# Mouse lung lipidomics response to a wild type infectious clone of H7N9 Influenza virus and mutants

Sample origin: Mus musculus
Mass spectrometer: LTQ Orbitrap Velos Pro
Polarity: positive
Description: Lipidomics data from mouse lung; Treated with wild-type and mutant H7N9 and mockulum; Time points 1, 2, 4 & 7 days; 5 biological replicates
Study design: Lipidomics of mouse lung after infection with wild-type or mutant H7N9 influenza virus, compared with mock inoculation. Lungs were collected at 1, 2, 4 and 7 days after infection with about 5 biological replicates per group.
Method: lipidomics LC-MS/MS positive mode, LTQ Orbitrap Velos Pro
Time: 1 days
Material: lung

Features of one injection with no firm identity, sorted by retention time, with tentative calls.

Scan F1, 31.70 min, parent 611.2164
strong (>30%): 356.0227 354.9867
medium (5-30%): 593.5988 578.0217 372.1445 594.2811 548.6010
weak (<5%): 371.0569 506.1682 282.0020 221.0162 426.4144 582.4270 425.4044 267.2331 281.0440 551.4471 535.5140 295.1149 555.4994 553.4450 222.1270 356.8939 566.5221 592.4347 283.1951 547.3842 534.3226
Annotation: Reads as siloxane background ion. A better scan would help confirm this.

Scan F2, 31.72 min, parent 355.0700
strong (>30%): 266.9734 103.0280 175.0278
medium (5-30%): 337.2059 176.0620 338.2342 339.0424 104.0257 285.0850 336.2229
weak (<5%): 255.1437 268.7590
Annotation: Reads as siloxane background ion. A better scan would help confirm this.

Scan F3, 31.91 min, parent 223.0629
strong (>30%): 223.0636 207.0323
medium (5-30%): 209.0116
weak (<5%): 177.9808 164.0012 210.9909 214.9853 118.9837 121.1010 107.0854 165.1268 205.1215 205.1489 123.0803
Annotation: Reads as siloxane background ion.

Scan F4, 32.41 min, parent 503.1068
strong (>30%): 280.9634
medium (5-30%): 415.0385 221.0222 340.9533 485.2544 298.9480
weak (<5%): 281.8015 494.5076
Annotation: Reads as siloxane background ion. A better scan would help confirm this.

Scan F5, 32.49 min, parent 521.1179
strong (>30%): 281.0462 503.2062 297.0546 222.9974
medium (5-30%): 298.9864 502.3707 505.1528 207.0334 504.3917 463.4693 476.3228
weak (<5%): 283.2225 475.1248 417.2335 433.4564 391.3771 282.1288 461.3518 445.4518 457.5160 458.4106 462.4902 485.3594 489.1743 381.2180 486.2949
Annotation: Reads as siloxane background ion. A better scan would help confirm this.

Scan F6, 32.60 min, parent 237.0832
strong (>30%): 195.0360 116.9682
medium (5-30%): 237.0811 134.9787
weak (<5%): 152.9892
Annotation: Likely calcium adduct ion: CaC8H21O3S+.

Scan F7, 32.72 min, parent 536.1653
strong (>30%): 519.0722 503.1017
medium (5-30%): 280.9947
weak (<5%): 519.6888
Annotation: Reads as siloxane background ion. A better scan would help confirm this.

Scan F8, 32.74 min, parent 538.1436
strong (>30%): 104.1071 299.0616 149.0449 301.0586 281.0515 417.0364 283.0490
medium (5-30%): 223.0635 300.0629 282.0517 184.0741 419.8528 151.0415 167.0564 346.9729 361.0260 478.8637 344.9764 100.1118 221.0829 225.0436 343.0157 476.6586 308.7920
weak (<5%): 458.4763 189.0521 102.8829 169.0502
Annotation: Fragments with one fitting formula: 104.1071 C5H14NO+, 100.1118 C6H14N+. Often a marker: 104.1071 (choline); isomers are possible. Formula: undetermined. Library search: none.
